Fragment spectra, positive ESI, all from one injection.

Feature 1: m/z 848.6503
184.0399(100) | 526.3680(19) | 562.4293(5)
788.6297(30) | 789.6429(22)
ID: Likely formula C50H90NO7P ([M+H]+, ion C50H91NO7P+). This scan alone may not settle the call. Estimated probability 0.75. Retention 22.6 min.
Peak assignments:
  788.6297 C48H87NO5P+ (C2H4O2 lost)
  184.0399 C11H6NO2+

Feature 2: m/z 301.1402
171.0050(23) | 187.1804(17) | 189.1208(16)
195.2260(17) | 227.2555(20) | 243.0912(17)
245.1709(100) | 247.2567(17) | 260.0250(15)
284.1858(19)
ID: Ion formula probably C16H22NaO4+. This scan alone may not settle the call. Retention 22.7 min.

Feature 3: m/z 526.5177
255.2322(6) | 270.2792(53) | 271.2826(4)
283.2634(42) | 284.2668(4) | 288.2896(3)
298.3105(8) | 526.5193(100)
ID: Ion formula C33H68NO3+; adduct and structure open. This scan alone may not settle the call. Estimated probability 0.97. Retention 22.7 min.
Peak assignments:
  526.5193 precursor
  298.3105 C19H40NO+
  288.2896 C17H38NO2+
  283.2634 C18H35O2+
  270.2792 C17H36NO+
  255.2322 C16H31O2+

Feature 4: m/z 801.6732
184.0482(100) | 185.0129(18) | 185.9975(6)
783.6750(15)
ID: Ion formula probably C54H89O4+. Much of the strong signal is not assigned to this ion. Retention 22.8 min.

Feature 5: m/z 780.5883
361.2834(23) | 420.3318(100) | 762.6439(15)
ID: Ion formula probably C45H83NO7P+. Retention 22.9 min.

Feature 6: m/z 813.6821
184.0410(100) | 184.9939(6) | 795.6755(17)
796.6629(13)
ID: Ion formula probably C47H94N2O6P+. This scan alone may not settle the call. Retention 22.9 min.

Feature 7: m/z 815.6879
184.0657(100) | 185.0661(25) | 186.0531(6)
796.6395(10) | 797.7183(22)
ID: Ion formula probably C47H94N2O6P+. The selected precursor is its M+2 isotope peak. Retention 23.2 min.

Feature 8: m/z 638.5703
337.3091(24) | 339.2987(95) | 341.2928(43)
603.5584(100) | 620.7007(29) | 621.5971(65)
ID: Ion formula C39H76NO5+; adduct and structure open. This scan alone may not settle the call. Much of the strong signal is not assigned to this ion. Retention 23.3 min.

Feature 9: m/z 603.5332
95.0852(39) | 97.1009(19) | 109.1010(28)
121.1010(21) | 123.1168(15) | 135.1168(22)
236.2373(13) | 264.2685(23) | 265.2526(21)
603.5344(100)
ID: Likely formula C39H72O5 ([M+H-H2O]+, ion C39H71O4+). Likely class: Glycerolipids. Estimated probability 0.87. Retention 23.3 min.
Peak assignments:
  603.5344 precursor
  265.2526 C18H33O+
  135.1168 C10H15+
  123.1168 C9H15+
  121.1010 C9H13+
  109.1010 C8H13+
  97.1009 C7H13+
  95.0852 C7H11+

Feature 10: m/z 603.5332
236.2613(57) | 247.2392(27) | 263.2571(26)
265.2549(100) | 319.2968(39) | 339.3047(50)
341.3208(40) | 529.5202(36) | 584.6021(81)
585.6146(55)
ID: Ion formula probably C39H71O4+. This scan alone may not settle the call. Much of the strong signal is not assigned to this ion. Retention 23.3 min.

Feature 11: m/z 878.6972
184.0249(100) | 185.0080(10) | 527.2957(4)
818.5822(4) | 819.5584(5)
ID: Ion formula probably C52H97NO7P+. This scan alone may not settle the call. Retention 23.5 min.

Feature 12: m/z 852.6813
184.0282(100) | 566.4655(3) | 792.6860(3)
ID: Ion formula probably C50H95NO7P+. Estimated probability 0.53. Retention 23.7 min.
Peak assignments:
  184.0282 C8H9O3P+•

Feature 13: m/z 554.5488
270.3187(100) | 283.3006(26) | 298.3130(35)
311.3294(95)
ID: Ion formula probably C35H72NO3+. Retention 23.8 min.

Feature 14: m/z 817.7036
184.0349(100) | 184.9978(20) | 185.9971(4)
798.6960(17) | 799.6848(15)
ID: Ion formula C47H96N2O6P+; adduct and structure open. The selected precursor is its M+2 isotope peak. Retention 24.0 min.

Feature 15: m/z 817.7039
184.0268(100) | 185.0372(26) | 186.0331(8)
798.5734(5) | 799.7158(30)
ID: Ion formula probably C47H96N2O6P+. The selected precursor is its M+2 isotope peak. Retention 24.1 min.

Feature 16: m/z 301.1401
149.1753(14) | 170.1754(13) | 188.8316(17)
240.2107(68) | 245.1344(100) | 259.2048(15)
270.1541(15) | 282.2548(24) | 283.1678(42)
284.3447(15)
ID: Ion formula probably C16H22NaO4+. This scan alone may not settle the call. Retention 24.2 min.

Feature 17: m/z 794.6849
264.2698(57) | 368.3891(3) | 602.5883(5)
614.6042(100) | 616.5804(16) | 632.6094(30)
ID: Ion formula probably C48H92NO7+. This scan alone may not settle the call. Retention 24.3 min.

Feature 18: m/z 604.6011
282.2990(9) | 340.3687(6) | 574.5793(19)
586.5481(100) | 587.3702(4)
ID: Likely inorganic or metal-containing ion. Estimated probability 0.80. Retention 24.3 min.

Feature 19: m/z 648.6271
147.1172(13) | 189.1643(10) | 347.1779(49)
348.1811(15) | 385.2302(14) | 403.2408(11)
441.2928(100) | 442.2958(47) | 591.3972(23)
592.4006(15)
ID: Ion formula C42H82NO3+; adduct and structure open. This scan alone may not settle the call. Retention 24.4 min.

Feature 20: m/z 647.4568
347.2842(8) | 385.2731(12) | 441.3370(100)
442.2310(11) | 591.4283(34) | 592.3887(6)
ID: Ion formula C42H64O3P+; adduct and structure open. This scan alone may not settle the call. Retention 24.5 min.

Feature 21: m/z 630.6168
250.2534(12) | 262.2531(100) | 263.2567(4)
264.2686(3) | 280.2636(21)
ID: Tentatively the lipid Cer 42:2;O2 (C42H81NO3, [M+H-H2O]+). Estimated probability 0.65. Retention 24.5 min.
Peak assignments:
  280.2636 C18H34NO+
  262.2531 C18H32N+
  250.2534 C17H32N+

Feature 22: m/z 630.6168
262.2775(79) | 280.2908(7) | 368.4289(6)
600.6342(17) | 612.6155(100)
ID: Ion formula probably C42H80NO2+. This scan alone may not settle the call. Retention 24.5 min.

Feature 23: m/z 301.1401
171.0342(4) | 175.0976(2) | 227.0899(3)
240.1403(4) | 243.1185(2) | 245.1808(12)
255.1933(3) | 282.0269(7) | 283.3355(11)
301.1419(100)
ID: Ion formula probably C16H22NaO4+. This scan alone may not settle the call. Retention 24.5 min.

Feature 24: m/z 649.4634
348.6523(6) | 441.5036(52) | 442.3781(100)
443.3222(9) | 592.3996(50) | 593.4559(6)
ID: Ion formula probably C42H64O3P+. The selected precursor is its M+2 isotope peak. Retention 24.5 min.

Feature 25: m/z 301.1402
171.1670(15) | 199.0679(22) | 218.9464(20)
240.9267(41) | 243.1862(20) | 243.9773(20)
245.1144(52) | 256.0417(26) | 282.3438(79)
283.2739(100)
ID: Ion formula probably C16H22NaO4+. This scan alone may not settle the call. Retention 24.7 min.

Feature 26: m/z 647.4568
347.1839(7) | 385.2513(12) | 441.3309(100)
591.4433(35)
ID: Ion formula C42H64O3P+; adduct and structure open. This scan alone may not settle the call. Retention 24.8 min.

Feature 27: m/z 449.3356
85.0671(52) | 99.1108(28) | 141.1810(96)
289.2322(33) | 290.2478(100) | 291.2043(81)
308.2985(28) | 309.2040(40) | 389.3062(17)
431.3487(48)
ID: Ion formula probably C26H45N2O4+. This scan alone may not settle the call. Retention 24.9 min.

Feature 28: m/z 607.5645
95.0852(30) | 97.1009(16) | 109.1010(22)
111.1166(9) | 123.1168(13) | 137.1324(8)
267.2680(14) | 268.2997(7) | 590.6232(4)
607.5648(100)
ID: Ion formula C39H75O4+; adduct and structure open. Likely class: Glycerolipids. Estimated probability 1.00. Retention 24.9 min.
Peak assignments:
  607.5648 precursor
  267.2680 C18H35O+
  137.1324 C10H17+
  123.1168 C9H15+
  111.1166 C8H15+
  109.1010 C8H13+
  97.1009 C7H13+
  95.0852 C7H11+

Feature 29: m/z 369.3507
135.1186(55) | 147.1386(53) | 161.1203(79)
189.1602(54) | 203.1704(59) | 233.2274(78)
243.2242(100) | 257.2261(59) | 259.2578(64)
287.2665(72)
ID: Ion formula probably C27H45+. This scan alone may not settle the call. Much of the strong signal is not assigned to this ion. Retention 25.1 min.

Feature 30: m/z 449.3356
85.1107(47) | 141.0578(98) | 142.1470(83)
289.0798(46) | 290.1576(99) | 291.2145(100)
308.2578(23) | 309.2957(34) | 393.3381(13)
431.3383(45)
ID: Ion formula probably C26H45N2O4+. This scan alone may not settle the call. Much of the strong signal is not assigned to this ion. Retention 25.1 min.

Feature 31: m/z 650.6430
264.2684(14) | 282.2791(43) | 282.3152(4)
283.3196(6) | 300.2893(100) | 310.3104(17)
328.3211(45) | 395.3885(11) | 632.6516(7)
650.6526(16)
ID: Likely formula C42H85NO4 ([M+H-H2O]+, ion C42H84NO3+). Likely class: Sphingolipids. Estimated probability 0.78. Retention 25.3 min.
Peak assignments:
  395.3885 C26H51O2+
  328.3211 C20H42NO2+
  310.3104 C20H40NO+
  300.2893 C18H38NO2+
  282.3152 C19H40N+
  282.2791 C18H36NO+
  264.2684 C18H34N+

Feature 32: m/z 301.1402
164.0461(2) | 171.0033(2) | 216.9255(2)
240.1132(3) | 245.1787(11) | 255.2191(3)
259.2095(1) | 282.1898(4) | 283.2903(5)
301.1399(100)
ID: Ion formula C16H22NaO4+; adduct and structure open. This ion alone may not settle the call. Retention 25.3 min.

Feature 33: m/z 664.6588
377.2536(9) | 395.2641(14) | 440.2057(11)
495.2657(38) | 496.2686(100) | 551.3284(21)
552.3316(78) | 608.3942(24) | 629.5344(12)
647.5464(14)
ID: Ion formula probably C43H86NO3+. Much of the strong signal is not assigned to this ion. Retention 25.4 min.

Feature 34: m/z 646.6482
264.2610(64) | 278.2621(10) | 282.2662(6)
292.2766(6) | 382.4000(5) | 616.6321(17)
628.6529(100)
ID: Ion formula probably C43H84NO2+. Much of the strong signal is not assigned to this ion. Retention 25.5 min.

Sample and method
Source: Homo sapiens
Preparation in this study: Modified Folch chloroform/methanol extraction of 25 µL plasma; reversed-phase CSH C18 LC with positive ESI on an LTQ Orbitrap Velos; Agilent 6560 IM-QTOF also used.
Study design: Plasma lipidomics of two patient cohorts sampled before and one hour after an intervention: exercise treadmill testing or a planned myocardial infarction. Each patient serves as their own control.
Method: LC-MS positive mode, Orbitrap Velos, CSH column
Extract: modified Folch chloroform/methanol
Material: plasma
Data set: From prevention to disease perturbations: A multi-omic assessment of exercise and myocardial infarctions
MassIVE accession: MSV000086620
